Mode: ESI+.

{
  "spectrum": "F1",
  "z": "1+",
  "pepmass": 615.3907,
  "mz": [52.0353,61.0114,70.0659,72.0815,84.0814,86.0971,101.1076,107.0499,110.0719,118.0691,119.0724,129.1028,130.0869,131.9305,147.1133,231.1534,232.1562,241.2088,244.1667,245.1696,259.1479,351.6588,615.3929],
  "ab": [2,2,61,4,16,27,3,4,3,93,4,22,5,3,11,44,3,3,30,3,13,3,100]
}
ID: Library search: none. No formula scored well. Low-mass fragments fit 147.1133 C6H15N2O2+, 130.0869 C6H12NO2+, 129.1028 C6H13N2O+, 86.0971 C5H12N+, 84.0814 C5H10N+, 70.0659 C4H8N+. Often a marker: 86.0971 (leucine or isoleucine immonium), 84.0814 (lysine or pipecolate immonium), 70.0659 (proline immonium); isomers are possible. Eluted at 8.3 min.

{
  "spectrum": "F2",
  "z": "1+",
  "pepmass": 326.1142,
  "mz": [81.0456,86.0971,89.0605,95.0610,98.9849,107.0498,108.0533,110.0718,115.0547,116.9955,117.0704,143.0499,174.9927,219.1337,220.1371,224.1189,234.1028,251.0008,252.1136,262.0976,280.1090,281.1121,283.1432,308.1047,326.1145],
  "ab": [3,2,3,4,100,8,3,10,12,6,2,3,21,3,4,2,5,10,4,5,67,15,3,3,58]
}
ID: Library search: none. No formula scored well. Neutral losses: CH2O2 to 280.1090. Low-mass fragments fit 115.0547 C9H7+, 110.0718 C5H8N3+, 107.0498 C7H7O+. Eluted at 8.3 min.

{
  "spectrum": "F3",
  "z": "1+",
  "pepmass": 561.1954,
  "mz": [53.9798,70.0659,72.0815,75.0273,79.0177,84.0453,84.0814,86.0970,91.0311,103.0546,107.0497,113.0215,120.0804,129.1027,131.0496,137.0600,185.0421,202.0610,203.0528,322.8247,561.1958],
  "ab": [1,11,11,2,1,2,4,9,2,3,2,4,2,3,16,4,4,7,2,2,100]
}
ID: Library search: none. No formula scored well. Low-mass fragments fit 129.1027 C6H13N2O+, 107.0497 C7H7O+, 103.0546 C8H7+, 86.0970 C5H12N+, 84.0814 C5H10N+, 84.0453 C4H6NO+, 72.0815 C4H10N+, 70.0659 C4H8N+. Often a marker: 86.0970 (leucine or isoleucine immonium), 84.0814 (lysine or pipecolate immonium), 70.0659 (proline immonium); isomers are possible. Eluted at 8.3 min.

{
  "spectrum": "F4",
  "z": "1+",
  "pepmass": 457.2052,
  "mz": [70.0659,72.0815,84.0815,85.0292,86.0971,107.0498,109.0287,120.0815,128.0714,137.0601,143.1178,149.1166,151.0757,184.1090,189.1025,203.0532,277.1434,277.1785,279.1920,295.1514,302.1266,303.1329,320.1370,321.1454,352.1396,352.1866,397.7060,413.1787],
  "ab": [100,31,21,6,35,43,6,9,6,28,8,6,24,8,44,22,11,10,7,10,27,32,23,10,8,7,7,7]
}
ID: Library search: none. No formula scored well. Neutral losses: C6H12O6 to 277.1434. Low-mass fragments fit 128.0714 C6H10NO2+, 120.0815 C8H10N+, 109.0287 C6H5O2+, 107.0498 C7H7O+, 86.0971 C5H12N+, 85.0292 C4H5O2+, 84.0815 C5H10N+, 72.0815 C4H10N+, 70.0659 C4H8N+. Often a marker: 86.0971 (leucine or isoleucine immonium), 84.0815 (lysine or pipecolate immonium), 70.0659 (proline immonium); isomers are possible. Eluted at 8.3 min.

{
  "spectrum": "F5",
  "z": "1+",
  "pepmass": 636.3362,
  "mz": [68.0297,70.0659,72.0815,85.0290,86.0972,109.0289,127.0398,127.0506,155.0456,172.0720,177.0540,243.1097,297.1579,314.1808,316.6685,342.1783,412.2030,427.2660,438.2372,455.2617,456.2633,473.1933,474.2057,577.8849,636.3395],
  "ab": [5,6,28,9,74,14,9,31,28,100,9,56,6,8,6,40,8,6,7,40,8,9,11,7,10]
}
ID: Tentative composition C29H46N7O9+. Confidence 0.51. Eluted at 8.3 min.
Annotated peaks: 636.3395: precursor; 474.2057: C27H28N3O5+; 473.1933: C24H29N2O8+; 438.2372: C20H32N5O6+; 412.2030: C26H26N3O2+; 314.1808: C8H24N7O6+; 297.1579: C13H21N4O4+; 243.1097: C9H15N4O4+; 172.0720: C6H10N3O3+; 155.0456: C6H7N2O3+; 127.0506: C5H7N2O2+; 127.0398: C6H7O3+; 109.0289: C6H5O2+; 86.0972: C5H12N+; 85.0290: C4H5O2+; 72.0815: C4H10N+; 70.0659: C4H8N+

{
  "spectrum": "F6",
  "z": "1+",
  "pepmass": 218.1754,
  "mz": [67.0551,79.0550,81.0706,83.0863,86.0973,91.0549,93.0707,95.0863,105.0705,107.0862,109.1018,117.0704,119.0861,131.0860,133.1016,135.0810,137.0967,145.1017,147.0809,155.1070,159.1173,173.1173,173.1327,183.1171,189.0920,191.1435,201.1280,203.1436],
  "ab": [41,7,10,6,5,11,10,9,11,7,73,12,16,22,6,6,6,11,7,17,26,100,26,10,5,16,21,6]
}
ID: The ion is C11H24NO3+. A better scan would help confirm this. Confidence 0.93. Eluted at 8.3 min.
Annotated peaks: 173.1173: C9H17O3+; 155.1070: C9H15O2+; 137.0967: C9H13O+; 133.1016: C10H13+; 119.0861: C9H11+; 117.0704: C9H9+; 109.1018: C8H13+; 107.0862: C8H11+; 105.0705: C8H9+; 95.0863: C7H11+; 93.0707: C7H9+; 91.0549: C7H7+; 86.0973: C5H12N+; 83.0863: C6H11+; 81.0706: C6H9+; 79.0550: C6H7+; 67.0551: C5H7+

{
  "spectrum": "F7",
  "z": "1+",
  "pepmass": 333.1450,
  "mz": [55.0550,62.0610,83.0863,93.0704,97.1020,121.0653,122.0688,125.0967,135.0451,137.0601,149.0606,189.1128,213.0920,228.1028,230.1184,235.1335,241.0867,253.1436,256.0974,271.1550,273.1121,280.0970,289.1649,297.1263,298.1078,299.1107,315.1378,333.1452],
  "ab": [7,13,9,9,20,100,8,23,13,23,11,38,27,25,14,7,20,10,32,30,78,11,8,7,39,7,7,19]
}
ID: Tentative composition C17H21N2O5+. A better scan would help confirm this. Confidence 0.77. Eluted at 8.3 min.
Annotated peaks: 333.1452: precursor; 256.0974: C15H14NO3+; 241.0867: C15H13O3+; 235.1335: C14H19O3+; 230.1184: C14H16NO2+; 228.1028: C14H14NO2+; 213.0920: C14H13O2+; 189.1128: C9H17O4+; 149.0606: C9H9O2+; 137.0601: C8H9O2+; 135.0451: C8H7O2+; 125.0967: C8H13O+; 121.0653: C8H9O+; 97.1020: C7H13+; 93.0704: C7H9+; 83.0863: C6H11+; 62.0610: C2H8NO+; 55.0550: C4H7+

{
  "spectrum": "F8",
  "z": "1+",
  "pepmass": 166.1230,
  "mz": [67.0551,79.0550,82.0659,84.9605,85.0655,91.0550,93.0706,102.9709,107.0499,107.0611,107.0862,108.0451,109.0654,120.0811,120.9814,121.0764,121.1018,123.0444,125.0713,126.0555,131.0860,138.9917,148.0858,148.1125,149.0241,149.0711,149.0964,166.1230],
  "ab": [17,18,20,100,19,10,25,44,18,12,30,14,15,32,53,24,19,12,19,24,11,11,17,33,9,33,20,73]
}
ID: The ion is C10H16NO+. Eluted at 8.3 min.

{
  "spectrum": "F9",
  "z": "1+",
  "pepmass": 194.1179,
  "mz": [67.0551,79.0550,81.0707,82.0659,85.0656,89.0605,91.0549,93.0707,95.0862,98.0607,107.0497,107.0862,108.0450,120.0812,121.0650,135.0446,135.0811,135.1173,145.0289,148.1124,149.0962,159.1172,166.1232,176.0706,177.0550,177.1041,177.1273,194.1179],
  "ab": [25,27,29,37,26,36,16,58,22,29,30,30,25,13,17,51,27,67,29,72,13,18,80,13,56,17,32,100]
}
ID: C11H16NO2+; most likely C11H15NO2 as [M+H]+. No structure assigned. Confidence 0.72. Eluted at 8.3 min.
Annotated peaks: 194.1179: precursor; 166.1232: C10H16NO+; 149.0962: C10H13O+; 148.1124: C10H14N+; 135.1173: C10H15+; 135.0811: C9H11O+; 135.0446: C8H7O2+; 121.0650: C8H9O+; 120.0812: C8H10N+; 108.0450: C6H6NO+; 107.0862: C8H11+; 107.0497: C7H7O+; 98.0607: C5H8NO+; 95.0862: C7H11+; 93.0707: C7H9+; 91.0549: C7H7+; 85.0656: C5H9O+; 82.0659: C5H8N+; 81.0707: C6H9+; 79.0550: C6H7+; 67.0551: C5H7+

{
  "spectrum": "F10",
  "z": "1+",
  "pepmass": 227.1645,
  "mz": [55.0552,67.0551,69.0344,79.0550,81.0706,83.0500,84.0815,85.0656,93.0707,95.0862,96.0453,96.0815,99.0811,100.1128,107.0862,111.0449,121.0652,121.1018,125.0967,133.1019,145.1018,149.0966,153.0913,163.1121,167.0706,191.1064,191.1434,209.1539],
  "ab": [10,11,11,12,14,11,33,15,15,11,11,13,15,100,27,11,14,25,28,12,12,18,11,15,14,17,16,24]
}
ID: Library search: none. No formula scored well. Neutral losses: H2O to 209.1539, 2 H2O to 191.1434. Low-mass fragments fit 125.0967 C8H13O+, 121.1018 C9H13+, 111.0449 C6H7O2+, 107.0862 C8H11+, 99.0811 C6H11O+, 95.0862 C7H11+, 93.0707 C7H9+, 85.0656 C5H9O+, 83.0500 C5H7O+, 81.0706 C6H9+, 79.0550 C6H7+. Eluted at 8.3 min.

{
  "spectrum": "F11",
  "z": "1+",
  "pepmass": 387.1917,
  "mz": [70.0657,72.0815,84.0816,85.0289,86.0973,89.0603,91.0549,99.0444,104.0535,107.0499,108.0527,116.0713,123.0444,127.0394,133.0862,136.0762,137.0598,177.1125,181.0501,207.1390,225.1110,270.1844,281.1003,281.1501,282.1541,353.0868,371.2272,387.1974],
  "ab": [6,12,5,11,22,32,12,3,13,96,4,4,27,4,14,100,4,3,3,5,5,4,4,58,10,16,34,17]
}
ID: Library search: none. No formula scored well. Low-mass fragments fit 136.0762 C8H10NO+, 133.0862 C6H13O3+, 123.0444 C7H7O2+, 107.0499 C7H7O+, 91.0549 C7H7+, 89.0603 C4H9O2+, 86.0973 C5H12N+, 85.0289 C4H5O2+, 72.0815 C4H10N+, 70.0657 C4H8N+. Often a marker: 136.0762 (tyrosine immonium), 89.0603 (polyethylene glycol unit), 86.0973 (leucine or isoleucine immonium); isomers are possible. Eluted at 8.3 min.

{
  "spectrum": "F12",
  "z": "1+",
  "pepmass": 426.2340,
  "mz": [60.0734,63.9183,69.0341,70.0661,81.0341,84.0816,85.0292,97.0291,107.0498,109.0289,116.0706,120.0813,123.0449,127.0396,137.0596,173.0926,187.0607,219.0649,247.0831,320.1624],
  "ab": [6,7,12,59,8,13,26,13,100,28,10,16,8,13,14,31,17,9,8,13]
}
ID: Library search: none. No formula scored well. Low-mass fragments fit 173.0926 C7H13N2O3+, 127.0396 C6H7O3+, 123.0449 C7H7O2+, 120.0813 C8H10N+, 109.0289 C6H5O2+, 107.0498 C7H7O+, 97.0291 C5H5O2+, 85.0292 C4H5O2+, 84.0816 C5H10N+, 81.0341 C5H5O+, 69.0341 C4H5O+. Often a marker: 120.0813 (phenylalanine immonium); isomers are possible. Eluted at 8.3 min.

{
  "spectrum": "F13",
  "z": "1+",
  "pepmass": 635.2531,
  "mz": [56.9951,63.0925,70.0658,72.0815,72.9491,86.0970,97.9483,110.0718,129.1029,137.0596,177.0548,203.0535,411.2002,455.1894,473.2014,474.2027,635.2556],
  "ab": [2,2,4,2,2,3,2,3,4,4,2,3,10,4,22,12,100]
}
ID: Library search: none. No formula scored well. Neutral losses: C6H10O5 to 473.2014. Low-mass fragments fit 129.1029 C6H13N2O+, 110.0718 C5H8N3+, 86.0970 C5H12N+, 72.0815 C4H10N+, 70.0658 C4H8N+. Often a marker: 70.0658 (proline immonium); isomers are possible. Eluted at 8.3 min.

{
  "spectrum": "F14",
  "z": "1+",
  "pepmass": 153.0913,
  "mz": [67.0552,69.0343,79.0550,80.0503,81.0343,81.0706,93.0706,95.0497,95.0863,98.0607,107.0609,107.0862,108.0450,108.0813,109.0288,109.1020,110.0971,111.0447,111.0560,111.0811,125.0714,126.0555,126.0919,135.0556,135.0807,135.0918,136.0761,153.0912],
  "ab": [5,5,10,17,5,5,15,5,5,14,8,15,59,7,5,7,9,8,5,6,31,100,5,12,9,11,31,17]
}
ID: C9H13O2+; most likely C9H12O2 as [M+H]+. No structure assigned. Much of the strong signal is not assigned to this ion. Eluted at 8.3 min.

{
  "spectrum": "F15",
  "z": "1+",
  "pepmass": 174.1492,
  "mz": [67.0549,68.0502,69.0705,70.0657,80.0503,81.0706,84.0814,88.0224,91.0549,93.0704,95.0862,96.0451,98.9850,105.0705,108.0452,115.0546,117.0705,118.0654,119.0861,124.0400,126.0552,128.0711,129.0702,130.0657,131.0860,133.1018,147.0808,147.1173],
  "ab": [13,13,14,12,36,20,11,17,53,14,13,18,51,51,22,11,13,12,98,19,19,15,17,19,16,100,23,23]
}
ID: C9H20NO2+; most likely C9H19NO2 as [M+H]+. No structure assigned. Much of the strong signal is not assigned to this ion. Eluted at 8.3 min.

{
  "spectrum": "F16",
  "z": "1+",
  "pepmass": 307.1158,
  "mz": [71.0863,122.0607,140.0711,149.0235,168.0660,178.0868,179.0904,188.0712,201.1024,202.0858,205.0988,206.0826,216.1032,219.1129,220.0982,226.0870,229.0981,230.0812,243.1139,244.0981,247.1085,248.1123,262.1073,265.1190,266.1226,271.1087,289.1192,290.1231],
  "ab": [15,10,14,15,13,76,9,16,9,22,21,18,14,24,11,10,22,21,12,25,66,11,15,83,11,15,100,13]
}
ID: Tentative composition C14H20NaO6+. A better scan would help confirm this. Eluted at 8.4 min.

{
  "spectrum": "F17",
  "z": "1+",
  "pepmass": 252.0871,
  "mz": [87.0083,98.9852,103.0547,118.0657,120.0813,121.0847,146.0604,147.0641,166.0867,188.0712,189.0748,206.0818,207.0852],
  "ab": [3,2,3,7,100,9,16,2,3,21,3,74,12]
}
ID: Likely n-carboxyacetyl-d-phenylalanine, O=C(O)CC(=O)NC(Cc1ccccc1)C(=O)O (C12H13NO5, [M+H]+). Likely class: Carboxylic acids and derivatives. Confidence 0.75. Eluted at 8.4 min.
Ranked candidates for C12H13NO5 [M+H]+: n-carboxyacetyl-d-phenylalanine, O=C(O)CC(=O)NC(Cc1ccccc1)C(=O)O 75%; something else 25%
Annotated peaks: 206.0818: C11H12NO3+; 188.0712: C11H10NO2+; 146.0604: C9H8NO+; 120.0813: C8H10N+ phenylalanine immonium; 118.0657: C8H8N+

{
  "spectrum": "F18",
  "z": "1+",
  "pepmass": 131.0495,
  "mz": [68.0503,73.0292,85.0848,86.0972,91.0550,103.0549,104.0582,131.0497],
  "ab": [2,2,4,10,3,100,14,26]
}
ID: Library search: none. No formula scored well. Neutral losses: CO to 103.0549. Low-mass fragments fit 103.0549 C8H7+. Eluted at 8.4 min.

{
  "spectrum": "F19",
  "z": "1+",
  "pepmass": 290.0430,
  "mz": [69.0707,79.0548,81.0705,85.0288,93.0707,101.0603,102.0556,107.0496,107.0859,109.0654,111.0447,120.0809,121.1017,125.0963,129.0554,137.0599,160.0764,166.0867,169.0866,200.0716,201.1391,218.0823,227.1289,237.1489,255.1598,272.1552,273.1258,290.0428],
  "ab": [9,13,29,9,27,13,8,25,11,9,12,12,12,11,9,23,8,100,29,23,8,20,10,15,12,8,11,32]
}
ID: Tentatively n-carboxyacetyl-d-phenylalanine, O=C(O)CC(=O)NC(Cc1ccccc1)C(=O)O (C12H13NO5, [M+K]+). Likely class: Carboxylic acids and derivatives. This ion alone may not settle the call. Confidence 0.68. Eluted at 8.4 min.
Annotated peaks: 290.0428: precursor; 200.0716: C12H10NO2+; 169.0866: C9H13O3+; 166.0867: C9H12NO2+; 160.0764: C10H10NO+; 137.0599: C8H9O2+; 129.0554: C6H9O3+; 121.1017: C9H13+; 120.0809: C8H10N+; 111.0447: C6H7O2+; 109.0654: C7H9O+; 107.0859: C8H11+; 107.0496: C7H7O+; 102.0556: C4H8NO2+; 101.0603: C5H9O2+; 93.0707: C7H9+; 85.0288: C4H5O2+; 81.0705: C6H9+; 79.0548: C6H7+; 69.0707: C5H9+

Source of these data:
Sample origin: Cyrtopodium glutiniferum
MS platform: Q Exactive Plus
Preparation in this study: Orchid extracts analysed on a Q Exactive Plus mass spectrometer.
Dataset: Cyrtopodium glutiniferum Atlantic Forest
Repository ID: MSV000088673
